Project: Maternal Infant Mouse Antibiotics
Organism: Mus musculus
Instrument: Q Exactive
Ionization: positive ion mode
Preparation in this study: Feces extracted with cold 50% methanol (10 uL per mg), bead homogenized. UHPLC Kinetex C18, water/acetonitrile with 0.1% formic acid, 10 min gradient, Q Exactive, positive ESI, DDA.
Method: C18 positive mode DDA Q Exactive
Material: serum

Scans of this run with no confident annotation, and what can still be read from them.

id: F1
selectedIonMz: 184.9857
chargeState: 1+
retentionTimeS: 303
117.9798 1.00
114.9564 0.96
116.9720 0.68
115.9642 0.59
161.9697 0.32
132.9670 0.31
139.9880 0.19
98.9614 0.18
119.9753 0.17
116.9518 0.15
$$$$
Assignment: Reads as inorganic or metal-containing ion. Confidence 0.80.

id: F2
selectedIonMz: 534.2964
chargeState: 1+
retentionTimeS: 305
104.1071 1.00 C5H14NO+
86.0966 0.19 C5H12N+
89.0599 0.11
59.0497 0.05 C3H7O+
105.1105 0.05
475.2223 0.04 C21H41KO7P+
133.0862 0.03
145.1225 0.02
57.0705 0.02
184.0736 0.02
$$$$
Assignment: Likely the lipid LPC 16:0 (C24H50NO7P, [M+K]+). Confidence 0.75.

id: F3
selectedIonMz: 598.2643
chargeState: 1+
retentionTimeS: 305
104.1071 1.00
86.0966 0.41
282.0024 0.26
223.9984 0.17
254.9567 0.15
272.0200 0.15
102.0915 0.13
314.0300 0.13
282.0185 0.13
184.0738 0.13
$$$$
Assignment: Low-mass fragments fit 104.1071 C5H14NO+, 102.0915 C5H12NO+, 86.0966 C5H12N+. Formula: undetermined. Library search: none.

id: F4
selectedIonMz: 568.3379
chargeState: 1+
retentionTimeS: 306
104.1070 1.00 C5H14NO+
86.0966 0.18 C5H12N+
184.0735 0.16
146.9819 0.11 C2H5NaO4P+
509.2641 0.05 C25H43NaO7P+
105.1104 0.05
60.0813 0.02
81.0701 0.01
510.2677 0.01
95.0856 0.01
$$$$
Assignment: Ion formula probably C28H52NNaO7P+. Confidence 0.77.

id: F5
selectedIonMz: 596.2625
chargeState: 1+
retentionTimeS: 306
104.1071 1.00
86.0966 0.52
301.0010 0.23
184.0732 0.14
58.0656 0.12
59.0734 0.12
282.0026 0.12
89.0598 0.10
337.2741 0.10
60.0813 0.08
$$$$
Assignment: Low-mass fragments fit 104.1071 C5H14NO+, 89.0598 C4H9O2+, 86.0966 C5H12N+, 60.0813 C3H10N+, 58.0656 C3H8N+. Formula: undetermined. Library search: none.

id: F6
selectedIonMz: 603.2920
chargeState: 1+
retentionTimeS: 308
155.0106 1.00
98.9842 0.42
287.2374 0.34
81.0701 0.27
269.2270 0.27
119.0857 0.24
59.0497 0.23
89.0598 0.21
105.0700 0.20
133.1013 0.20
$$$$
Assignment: Low-mass fragments fit 133.1013 C10H13+, 119.0857 C9H11+, 105.0700 C8H9+, 89.0598 C4H9O2+, 81.0701 C6H9+, 59.0497 C3H7O+. Formula: undetermined. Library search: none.

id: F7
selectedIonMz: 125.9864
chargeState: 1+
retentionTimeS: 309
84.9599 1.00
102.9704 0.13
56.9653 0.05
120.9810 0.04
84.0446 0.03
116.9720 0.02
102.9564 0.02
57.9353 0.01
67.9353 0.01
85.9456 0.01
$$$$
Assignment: Reads as calcium adduct ion (CaC3H4NO2+). Confidence 0.65.

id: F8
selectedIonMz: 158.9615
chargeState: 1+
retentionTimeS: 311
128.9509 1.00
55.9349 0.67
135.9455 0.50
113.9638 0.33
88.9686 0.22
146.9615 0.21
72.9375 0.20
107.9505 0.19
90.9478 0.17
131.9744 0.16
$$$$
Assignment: Reads as inorganic or metal-containing ion. Confidence 0.80.

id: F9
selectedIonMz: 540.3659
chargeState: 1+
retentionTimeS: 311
104.1070 1.00 C5H14NO+
184.0735 0.48 C5H15NO4P+
86.0966 0.14 C5H12N+
125.0000 0.11 C2H6O4P+
89.0598 0.07 C4H9O2+
105.1104 0.06
208.1937 0.06
489.9847 0.05
527.1335 0.05
336.7068 0.05
$$$$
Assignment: Likely formula C26H54NO8P ([M+H]+, ion C26H55NO8P+). Likely class: Glycerophospholipids. Confidence 0.90.

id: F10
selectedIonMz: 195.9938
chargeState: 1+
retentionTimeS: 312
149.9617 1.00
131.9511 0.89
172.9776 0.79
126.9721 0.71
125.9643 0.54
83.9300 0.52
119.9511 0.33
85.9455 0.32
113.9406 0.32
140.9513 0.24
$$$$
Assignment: Reads as inorganic or metal-containing ion. Confidence 0.80.

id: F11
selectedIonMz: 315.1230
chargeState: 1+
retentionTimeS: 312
149.0599 1.00 C9H9O2+ (*CCOC(=O)c1ccccc1)
105.0337 0.15 C7H5O+ benzoyl
150.0633 0.10
279.2323 0.03
109.1014 0.03
250.9006 0.02
123.1168 0.02
116.0707 0.02
292.9125 0.01
269.8975 0.01
$$$$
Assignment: Likely Diethylene glycol dibenzoate, O=C(OCCOCCOC(=O)c1ccccc1)c1ccccc1 (C18H18O5, [M+H]+). Confidence 0.84.
Ranked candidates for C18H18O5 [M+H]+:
- Diethylene glycol dibenzoate, O=C(OCCOCCOC(=O)c1ccccc1)c1ccccc1 0.84
- not listed 0.16

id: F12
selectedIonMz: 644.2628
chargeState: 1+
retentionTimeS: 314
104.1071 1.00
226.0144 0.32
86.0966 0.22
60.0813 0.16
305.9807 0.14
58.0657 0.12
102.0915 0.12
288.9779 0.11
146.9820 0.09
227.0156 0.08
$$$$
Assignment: Low-mass fragments fit 104.1071 C5H14NO+, 102.0915 C5H12NO+, 86.0966 C5H12N+, 60.0813 C3H10N+, 58.0657 C3H8N+. Formula: undetermined. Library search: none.

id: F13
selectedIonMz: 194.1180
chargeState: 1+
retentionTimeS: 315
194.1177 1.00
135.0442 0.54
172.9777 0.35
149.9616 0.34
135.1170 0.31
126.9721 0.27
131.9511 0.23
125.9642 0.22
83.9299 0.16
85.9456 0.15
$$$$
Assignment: Ion formula C11H16NO2+; adduct and structure open. A better scan would help confirm this.

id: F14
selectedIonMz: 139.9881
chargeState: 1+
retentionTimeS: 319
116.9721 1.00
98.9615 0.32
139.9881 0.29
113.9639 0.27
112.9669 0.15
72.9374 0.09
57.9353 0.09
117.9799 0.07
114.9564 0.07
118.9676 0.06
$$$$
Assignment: Reads as inorganic or metal-containing ion. Confidence 0.80.

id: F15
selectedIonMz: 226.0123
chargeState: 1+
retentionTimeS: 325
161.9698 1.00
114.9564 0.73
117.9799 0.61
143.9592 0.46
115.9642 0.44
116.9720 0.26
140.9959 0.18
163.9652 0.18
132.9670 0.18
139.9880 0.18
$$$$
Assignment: Reads as inorganic or metal-containing ion. Confidence 0.80.

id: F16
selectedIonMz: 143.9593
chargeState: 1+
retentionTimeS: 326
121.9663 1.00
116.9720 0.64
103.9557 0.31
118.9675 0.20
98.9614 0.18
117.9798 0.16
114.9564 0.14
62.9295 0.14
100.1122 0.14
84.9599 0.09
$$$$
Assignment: Reads as inorganic or metal-containing ion. Confidence 0.80.

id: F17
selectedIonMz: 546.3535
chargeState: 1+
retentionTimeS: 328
146.9819 1.00 C2H5NaO4P+
86.0966 0.44 C5H12N+
341.3055 0.23 C21H41O3+
487.2804 0.14 C23H45NaO7P+
57.0704 0.13 C4H9+
104.1071 0.12 C5H14NO+
71.0859 0.11 C5H11+
184.0737 0.09
95.0856 0.08 C7H11+
85.1013 0.06 C6H13+
$$$$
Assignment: Likely formula C26H54NO7P ([M+Na]+, ion C26H54NNaO7P+). Likely class: Glycerophospholipids. Confidence 1.00.

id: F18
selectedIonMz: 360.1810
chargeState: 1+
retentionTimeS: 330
163.0756 1.00 C10H11O2+
105.0336 0.37 C7H5O+
164.0789 0.11
106.0370 0.03
$$$$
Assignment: [M+NH4]+ of C20H22O5; best candidate, uncertain: Di(propylene glycol) dibenzoate, CC(COCC(C)OC(=O)c1ccccc1)OC(=O)c1ccccc1. Likely class: Benzene and substituted derivatives. Confidence 0.63.
Ranked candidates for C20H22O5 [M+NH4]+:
- Di(propylene glycol) dibenzoate, CC(COCC(C)OC(=O)c1ccccc1)OC(=O)c1ccccc1 0.63
- 2-(2-benzoyloxypropoxy)propyl benzoate, CC(COC(=O)c1ccccc1)OCC(C)OC(=O)c1ccccc1 0.14
- 2-(1-benzoyloxypropan-2-yloxy)propyl benzoate, CC(COC(=O)c1ccccc1)OC(C)COC(=O)c1ccccc1 0.06
- 3-(3-benzoyloxypropoxy)propyl benzoate, O=C(OCCCOCCCOC(=O)c1ccccc1)c1ccccc1 0.04
- not listed 0.13

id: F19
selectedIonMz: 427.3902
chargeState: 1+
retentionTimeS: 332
324.3266 1.00 C21H42NO+
85.0286 0.38 C4H5O2+
325.3287 0.25
71.0860 0.06 C5H11+
163.0646 0.06
137.9564 0.05
400.7971 0.05
161.8387 0.05
154.9265 0.05
193.0497 0.05
$$$$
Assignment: Tentatively carboxymethyl-dimethyl-[3-(octadecanoylamino)propyl]azanium, CCCCCCCCCCCCCCCCCC(=O)NCCC[N+](C)(C)CC(=O)[O-] or a related isomer (C25H50N2O3, [M+H]+). Confidence 0.52.
Ranked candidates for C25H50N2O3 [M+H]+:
- carboxymethyl-dimethyl-[3-(octadecanoylamino)propyl]azanium, CCCCCCCCCCCCCCCCCC(=O)NCCC[N+](C)(C)CC(=O)[O-] 0.52
- CC(C)CCCCCCCCCCCCCCC(=O)NCCC[N+](C)(C)CC(=O)[O-] 0.05
- not listed 0.43

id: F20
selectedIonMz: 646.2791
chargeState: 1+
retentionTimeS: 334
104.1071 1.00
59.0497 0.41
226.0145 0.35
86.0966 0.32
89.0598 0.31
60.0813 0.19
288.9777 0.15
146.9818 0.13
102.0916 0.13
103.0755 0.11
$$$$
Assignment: Low-mass fragments fit 104.1071 C5H14NO+, 103.0755 C5H11O2+, 102.0916 C5H12NO+, 89.0598 C4H9O2+, 86.0966 C5H12N+, 60.0813 C3H10N+, 59.0497 C3H7O+. Formula: undetermined. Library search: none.

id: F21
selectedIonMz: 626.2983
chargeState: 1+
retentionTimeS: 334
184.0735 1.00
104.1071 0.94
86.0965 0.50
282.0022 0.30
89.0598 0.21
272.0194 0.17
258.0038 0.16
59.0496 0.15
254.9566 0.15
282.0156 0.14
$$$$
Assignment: Low-mass fragments fit 104.1071 C5H14NO+, 89.0598 C4H9O2+, 86.0965 C5H12N+, 59.0496 C3H7O+. Formula: undetermined. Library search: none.

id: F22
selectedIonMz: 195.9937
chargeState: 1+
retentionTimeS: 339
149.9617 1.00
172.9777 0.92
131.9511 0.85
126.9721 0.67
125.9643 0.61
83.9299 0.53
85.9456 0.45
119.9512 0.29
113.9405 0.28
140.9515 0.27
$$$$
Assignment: Reads as inorganic or metal-containing ion. Confidence 0.80.

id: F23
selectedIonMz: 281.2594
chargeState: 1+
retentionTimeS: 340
281.2590 1.00 C17H33N2O+ (precursor)
238.2533 0.65 C16H32N+
182.1906 0.24 C12H24N+
231.8997 0.15
241.8845 0.14
235.8816 0.13
225.1025 0.12
109.1013 0.11 C8H13+
218.8679 0.10
73.0400 0.10 C2H5N2O+
$$$$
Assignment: Ion formula probably C17H33N2O+. A better scan would help confirm this. Confidence 0.78.

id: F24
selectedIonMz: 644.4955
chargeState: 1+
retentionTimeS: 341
89.0598 1.00 C4H9O2+
133.0861 0.61 C6H13O3+
177.1122 0.11 C8H17O4+
87.0442 0.07 C4H7O2+
59.0497 0.06 C3H7O+
134.0894 0.05
103.0755 0.04 C5H11O2+
90.0631 0.03
221.1385 0.03
459.2801 0.02
$$$$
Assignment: Likely formula C32H66O11 ([M+NH4]+, ion C32H70NO11+). Likely class: Organooxygen compounds. Confidence 0.87.
Ranked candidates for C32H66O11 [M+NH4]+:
- CCCCCCCCCCCCOCCOCCOCCOCCOCCOCCOCCOCCOCCOCCO 0.37
- CC(C)CC(C)CC(CC(C)C)OCCOCCOCCOCCOCCOCCOCCOCCOCCOCCO 0.06
- CCCCCCCCCCC(C)OCCOCCOCCOCCOCCOCCOCCOCCOCCOCCO (in silico) 0.04
- not listed 0.53

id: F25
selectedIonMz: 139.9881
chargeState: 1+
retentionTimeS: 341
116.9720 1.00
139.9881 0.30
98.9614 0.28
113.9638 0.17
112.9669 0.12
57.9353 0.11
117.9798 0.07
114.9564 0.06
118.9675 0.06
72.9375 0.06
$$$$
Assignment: Reads as inorganic or metal-containing ion. Confidence 0.80.

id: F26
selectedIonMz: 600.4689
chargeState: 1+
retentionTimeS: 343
89.0599 1.00 C4H9O2+
133.0861 0.55 C6H13O3+
177.1125 0.13 C8H17O4+
59.0496 0.09 C3H7O+
87.0443 0.07 C4H7O2+
415.2544 0.05 C18H39O10+
90.0633 0.05
103.0755 0.03
104.1071 0.03
159.1385 0.03
$$$$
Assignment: [M+NH4]+ of C30H62O10; probably Polidocanol, CCCCCCCCCCCCOCCOCCOCCOCCOCCOCCOCCOCCOCCO or a near isomer. Likely class: Organooxygen compounds. Confidence 0.84.
Ranked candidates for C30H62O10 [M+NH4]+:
- Polidocanol, CCCCCCCCCCCCOCCOCCOCCOCCOCCOCCOCCOCCOCCO 0.84
- not listed 0.16

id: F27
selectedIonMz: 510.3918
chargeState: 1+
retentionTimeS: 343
104.1071 1.00 C5H14NO+
89.0598 0.78
133.0861 0.57
327.2014 0.21
184.0735 0.12 C5H15NO4P+
177.1122 0.09
86.0966 0.09 C5H12N+
125.0000 0.06 C2H6O4P+
105.1104 0.05
60.0813 0.05 C3H10N+
$$$$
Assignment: Likely formula C26H56NO6P ([M+H]+, ion C26H57NO6P+). Likely class: Glycerophospholipids. Confidence 0.94.

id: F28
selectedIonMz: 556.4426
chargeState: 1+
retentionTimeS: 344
89.0598 1.00 C4H9O2+
133.0861 0.56 C6H13O3+
177.1123 0.13 C8H17O4+
371.2278 0.13 C16H35O9+
134.0894 0.04
87.0442 0.03
90.0632 0.03
283.1757 0.02
372.2324 0.02
221.1386 0.02
$$$$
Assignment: [M+NH4]+ of C28H58O9; probably Octaethylene glycol monododecyl ether, CCCCCCCCCCCCOCCOCCOCCOCCOCCOCCOCCOCCO or a near isomer. Confidence 0.74.
Ranked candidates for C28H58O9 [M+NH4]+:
- Octaethylene glycol monododecyl ether, CCCCCCCCCCCCOCCOCCOCCOCCOCCOCCOCCOCCO 0.74
- not listed 0.26

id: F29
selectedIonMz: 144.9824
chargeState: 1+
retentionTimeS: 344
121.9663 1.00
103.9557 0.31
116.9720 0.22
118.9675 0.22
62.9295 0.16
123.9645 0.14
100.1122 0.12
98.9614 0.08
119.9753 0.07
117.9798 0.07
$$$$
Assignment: Reads as inorganic or metal-containing ion. Confidence 0.80.

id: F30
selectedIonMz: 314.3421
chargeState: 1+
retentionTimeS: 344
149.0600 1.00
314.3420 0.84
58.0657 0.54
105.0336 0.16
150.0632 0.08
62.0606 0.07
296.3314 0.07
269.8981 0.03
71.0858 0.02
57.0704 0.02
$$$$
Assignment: Ion formula probably C20H44NO+.
